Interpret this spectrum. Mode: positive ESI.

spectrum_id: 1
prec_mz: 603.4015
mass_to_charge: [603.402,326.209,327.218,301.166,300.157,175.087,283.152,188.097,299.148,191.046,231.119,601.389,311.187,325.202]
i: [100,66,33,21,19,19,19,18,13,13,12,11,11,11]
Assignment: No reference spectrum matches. No confident formula. Observed at 515 s.

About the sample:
Organism: Sarcophyton trocheliophorum
Acquired on: maXis
Sample: method: C18 reverse phase, ESI positive, maXis; latitude and longitude as deposited: 7.54 N, 134.47 E; material: soft coral tissue, dried; extract: dichloromethane-methanol (1:1)
Study: Sarcophyton coral samples from Palau
Tags: coral
Accession: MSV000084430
